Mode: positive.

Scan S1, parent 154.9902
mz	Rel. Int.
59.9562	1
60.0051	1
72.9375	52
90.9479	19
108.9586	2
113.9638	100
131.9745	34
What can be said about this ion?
Reads as inorganic or metal-containing ion. Estimated probability 0.80. Observed at 0.1 min.

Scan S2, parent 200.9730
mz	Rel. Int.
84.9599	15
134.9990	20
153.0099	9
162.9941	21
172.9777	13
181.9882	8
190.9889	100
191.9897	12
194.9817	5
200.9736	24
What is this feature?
Likely magnesium adduct ion: MgC8H3NO2S+. Estimated probability 0.62. Observed at 0.2 min.

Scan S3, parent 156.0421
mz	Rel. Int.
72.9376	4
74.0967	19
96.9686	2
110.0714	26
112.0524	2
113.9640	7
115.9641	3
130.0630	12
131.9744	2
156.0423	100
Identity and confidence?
Reads as inorganic or metal-containing ion. This scan alone may not settle the call. Estimated probability 0.78. Observed at 0.2 min.

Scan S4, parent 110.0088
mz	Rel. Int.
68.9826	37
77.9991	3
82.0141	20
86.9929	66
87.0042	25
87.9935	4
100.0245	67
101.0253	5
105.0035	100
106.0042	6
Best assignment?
Likely magnesium adduct ion: MgC3H4NO2+. Estimated probability 0.96. Observed at 0.2 min.

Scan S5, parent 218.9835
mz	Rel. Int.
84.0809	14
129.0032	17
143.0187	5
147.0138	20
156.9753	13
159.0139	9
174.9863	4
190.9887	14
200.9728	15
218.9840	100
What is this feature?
Best ion formula, uncertain: C7H4N2NaO3S+. The call may need more than this one scan. Observed at 0.3 min.

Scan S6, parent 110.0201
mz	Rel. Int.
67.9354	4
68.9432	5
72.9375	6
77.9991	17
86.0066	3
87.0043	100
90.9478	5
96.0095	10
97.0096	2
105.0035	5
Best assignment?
Likely magnesium adduct ion: MgC2H4N3O+. Estimated probability 0.92. Observed at 0.2 min.

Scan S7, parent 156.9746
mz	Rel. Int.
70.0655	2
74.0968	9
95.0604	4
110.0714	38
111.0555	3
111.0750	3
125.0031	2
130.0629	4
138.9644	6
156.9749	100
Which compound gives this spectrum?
Precursor loses H2O to 138.9644. Observed at 0.2 min.

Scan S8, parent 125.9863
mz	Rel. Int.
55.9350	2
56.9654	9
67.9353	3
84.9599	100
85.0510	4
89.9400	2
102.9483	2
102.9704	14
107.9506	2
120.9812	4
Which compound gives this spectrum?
Likely calcium adduct ion: CaC3H4NO2+. Estimated probability 0.65. Observed at 0.1 min.

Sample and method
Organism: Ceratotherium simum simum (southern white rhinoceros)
Mass spectrometer: Q Exactive
Latitude and longitude as deposited: 32.88 N, 117.23 W
Material: feces
Setting: zoo
Health: healthy
Extract: methanol-water (1:1)
Method: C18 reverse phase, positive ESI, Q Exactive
Sex: female
Data set: SD Zoo - Rhino fecal samples 2019
